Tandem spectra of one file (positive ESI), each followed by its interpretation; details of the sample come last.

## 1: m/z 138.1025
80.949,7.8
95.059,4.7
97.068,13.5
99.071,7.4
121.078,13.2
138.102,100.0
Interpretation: Ion formula probably C7H12N3+. This scan alone may not settle the call. It comes off at 9.8 min.

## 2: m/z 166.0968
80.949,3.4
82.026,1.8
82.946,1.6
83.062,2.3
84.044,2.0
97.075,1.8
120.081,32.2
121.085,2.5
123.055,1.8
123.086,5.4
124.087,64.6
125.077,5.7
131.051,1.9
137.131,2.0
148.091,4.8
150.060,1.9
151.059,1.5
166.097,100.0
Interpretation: Ion C8H12N3O+, likely [M+H]+ of C8H11N3O; structure open. This scan alone may not settle the call. Confidence 0.82. It comes off at 9.8 min.
Annotated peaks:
  166.097 C8H12N3O+ precursor
  124.087 C6H10N3+

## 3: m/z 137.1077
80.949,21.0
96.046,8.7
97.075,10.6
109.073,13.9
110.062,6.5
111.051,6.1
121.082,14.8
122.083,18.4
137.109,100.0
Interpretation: Ion formula probably C8H13N2+. This scan alone may not settle the call. It comes off at 9.6 min.

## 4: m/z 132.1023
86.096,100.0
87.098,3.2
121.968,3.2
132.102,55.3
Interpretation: Tentatively Leucine, CC(C)CC(N)C(=O)O or a related isomer (C6H13NO2, [M+H]+). Likely class: Carboxylic acids and derivatives. Confidence 0.64. It comes off at 9.1 min.
Annotated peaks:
  132.102 C6H14NO2+ precursor
  86.096 C5H12N+
Ranked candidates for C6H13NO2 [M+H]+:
  Leucine, CC(C)CC(N)C(=O)O: 0.64
  Isoleucine, CCC(C)C(N)C(=O)O: 0.06
  none of these: 0.30

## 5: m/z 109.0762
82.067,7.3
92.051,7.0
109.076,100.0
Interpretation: The ion is C6H9N2+. This scan alone may not settle the call. It comes off at 9.3 min.

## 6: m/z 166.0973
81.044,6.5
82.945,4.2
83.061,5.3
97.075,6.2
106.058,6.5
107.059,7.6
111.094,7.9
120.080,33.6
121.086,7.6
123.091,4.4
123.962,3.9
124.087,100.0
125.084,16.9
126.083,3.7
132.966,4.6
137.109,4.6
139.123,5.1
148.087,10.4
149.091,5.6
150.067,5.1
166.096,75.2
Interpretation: Ion C8H12N3O+, likely [M+H]+ of C8H11N3O; structure open. Confidence 0.85. It comes off at 9.8 min.
Annotated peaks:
  166.096 C8H12N3O+ precursor
  148.087 C8H10N3+
  124.087 C6H10N3+
  123.091 C7H11N2+
  97.075 C5H9N2+
  83.061 C4H7N2+
  81.044 C4H5N2+
Ranked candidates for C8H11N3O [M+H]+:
  N-(2,4-diaminophenyl)acetamide, CC(=O)Nc1ccc(N)cc1N: 0.05
  CC(=O)Nc1nc(N)ccc1C (in silico): 0.03
  CC(=O)Nc1ccc(C)c(N)n1 (in silico): 0.03
  CC(=O)Nc1cc(C)cc(N)n1 (in silico): 0.03
  none of these: 0.86

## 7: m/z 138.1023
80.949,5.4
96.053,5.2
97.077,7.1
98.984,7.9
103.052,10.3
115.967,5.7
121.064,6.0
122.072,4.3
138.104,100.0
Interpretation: Ion formula probably C7H12N3+. It comes off at 9.6 min.

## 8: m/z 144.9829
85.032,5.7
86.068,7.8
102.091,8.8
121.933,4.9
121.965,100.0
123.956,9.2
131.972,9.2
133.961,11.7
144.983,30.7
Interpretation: Ion formula probably C5H2N2NaS+. Much of the strong signal is not assigned to this ion. It comes off at 9.3 min.

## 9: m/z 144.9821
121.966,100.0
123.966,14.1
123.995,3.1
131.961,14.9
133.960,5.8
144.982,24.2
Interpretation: Likely inorganic or metal-containing ion. Confidence 0.80. It comes off at 9.8 min.

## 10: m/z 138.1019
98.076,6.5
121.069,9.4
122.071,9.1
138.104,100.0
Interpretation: Ion formula probably C7H12N3+. This scan alone may not settle the call. It comes off at 9.6 min.

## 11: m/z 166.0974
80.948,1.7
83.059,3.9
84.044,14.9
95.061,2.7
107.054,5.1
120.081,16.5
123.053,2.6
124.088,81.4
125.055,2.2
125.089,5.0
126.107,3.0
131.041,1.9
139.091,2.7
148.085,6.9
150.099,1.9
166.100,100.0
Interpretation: Tentative formulas, best first: C8H12N3O+ 0.82. If right, neutral C8H11N3O, [M+H]+. Assuming C8H12N3O+: fragment formulas: 124.088 C6H10N3+, 84.044 C4H6NO+, 83.059 C4H7N2+. It comes off at 9.3 min.

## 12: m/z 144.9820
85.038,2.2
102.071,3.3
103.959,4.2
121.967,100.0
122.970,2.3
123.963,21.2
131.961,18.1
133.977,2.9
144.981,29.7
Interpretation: Likely inorganic or metal-containing ion. Confidence 0.80. It comes off at 9.8 min.

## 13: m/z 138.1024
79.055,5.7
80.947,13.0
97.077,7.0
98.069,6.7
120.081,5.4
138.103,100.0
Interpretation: Ion formula probably C7H12N3+. It comes off at 9.6 min.

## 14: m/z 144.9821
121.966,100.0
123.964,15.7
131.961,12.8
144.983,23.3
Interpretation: Likely inorganic or metal-containing ion. Confidence 0.80. It comes off at 9.8 min.

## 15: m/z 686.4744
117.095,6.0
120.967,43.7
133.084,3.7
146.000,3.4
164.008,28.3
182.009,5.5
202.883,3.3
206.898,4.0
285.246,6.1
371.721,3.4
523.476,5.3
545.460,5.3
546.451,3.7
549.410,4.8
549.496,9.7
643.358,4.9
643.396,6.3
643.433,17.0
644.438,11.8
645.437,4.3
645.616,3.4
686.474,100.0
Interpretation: The ion is C35H70NNaO8P+. Likely class: Glycerophospholipids. Confidence 0.96. It comes off at 9.9 min.
Annotated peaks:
  686.474 C35H70NNaO8P+ precursor
  643.433 C33H65NaO8P+
  523.476 C33H63O4+
  285.246 C20H31N+•
  182.009 C7H4NO5+
  164.008 C2H8NNaO4P+
  146.000 C4H5NO3P+

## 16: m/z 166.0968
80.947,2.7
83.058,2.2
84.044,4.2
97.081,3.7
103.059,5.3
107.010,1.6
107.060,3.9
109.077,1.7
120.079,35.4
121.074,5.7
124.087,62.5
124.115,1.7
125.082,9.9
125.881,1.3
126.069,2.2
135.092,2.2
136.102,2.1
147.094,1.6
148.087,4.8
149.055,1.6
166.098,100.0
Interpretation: Ion C8H12N3O+, likely [M+H]+ of C8H11N3O; structure open. This scan alone may not settle the call. Confidence 0.80. It comes off at 9.9 min.
Annotated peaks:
  166.098 C8H12N3O+ precursor
  148.087 C8H10N3+
  124.087 C6H10N3+
  107.060 C6H7N2+
  84.044 C4H6NO+

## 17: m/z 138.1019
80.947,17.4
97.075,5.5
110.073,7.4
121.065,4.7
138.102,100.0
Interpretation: Ion formula probably C7H12N3+. This scan alone may not settle the call. It comes off at 9.6 min.

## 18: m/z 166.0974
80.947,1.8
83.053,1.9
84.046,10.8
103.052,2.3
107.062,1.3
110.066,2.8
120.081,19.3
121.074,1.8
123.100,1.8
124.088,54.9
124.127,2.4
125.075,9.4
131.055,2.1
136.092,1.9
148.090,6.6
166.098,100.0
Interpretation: The ion is C8H12N3O+. This scan alone may not settle the call. It comes off at 9.3 min.

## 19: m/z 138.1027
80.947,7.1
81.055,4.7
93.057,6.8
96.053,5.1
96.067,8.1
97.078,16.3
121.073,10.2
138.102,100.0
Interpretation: The ion is C7H12N3+. It comes off at 9.9 min.

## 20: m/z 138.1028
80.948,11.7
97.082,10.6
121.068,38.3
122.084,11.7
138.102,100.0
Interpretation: Ion C7H12N3+, likely [M+H]+ of C7H11N3; structure open. It comes off at 9.8 min.

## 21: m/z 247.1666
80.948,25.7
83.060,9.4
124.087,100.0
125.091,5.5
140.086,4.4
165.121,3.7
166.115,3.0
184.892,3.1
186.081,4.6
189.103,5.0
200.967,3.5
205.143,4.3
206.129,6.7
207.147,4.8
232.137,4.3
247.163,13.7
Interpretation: Ion formula probably C12H19N6+. This scan alone may not settle the call. Confidence 0.90. It comes off at 9.5 min.
Annotated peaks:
  124.087 C6H10N3+
  83.060 C4H7N2+

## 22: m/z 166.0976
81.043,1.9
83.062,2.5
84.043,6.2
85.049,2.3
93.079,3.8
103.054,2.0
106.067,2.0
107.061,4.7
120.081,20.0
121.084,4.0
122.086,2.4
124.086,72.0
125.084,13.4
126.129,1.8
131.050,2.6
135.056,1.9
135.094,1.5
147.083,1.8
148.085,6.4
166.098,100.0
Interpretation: Ion C8H12N3O+, likely [M+H]+ of C8H11N3O; structure open. This scan alone may not settle the call. Confidence 0.92. It comes off at 9.3 min.
Annotated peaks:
  166.098 C8H12N3O+ precursor
  124.086 C6H10N3+
  107.061 C6H7N2+
Ranked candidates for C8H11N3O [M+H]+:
  N-(2,5-dimethylpyrimidin-4-yl)acetamide, CC(=O)Nc1nc(C)ncc1C (in silico): 0.07
  N-(4,6-dimethylpyrimidin-2-yl)acetamide, CC(=O)Nc1nc(C)cc(C)n1: 0.03
  none of these: 0.90

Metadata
Source: Escherichia coli
Instrument: maXis 4G
Study design: Bacterial isolates cultured from American Gut bloom samples on a plate were analysed by direct injection of untreated culture supernatant. The design is a survey of isolates with solvent and plate blanks, without a treatment comparison.
Preparation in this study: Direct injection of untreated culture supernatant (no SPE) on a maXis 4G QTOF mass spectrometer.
Material: culture supernatant
Method: direct injection, maXis 4G
Extract: untreated, no SPE
Setting: American Gut bloom isolates
Dataset: AMG Bloom Attack untreated supernatant
Keywords: bloom, bacteria, cultures
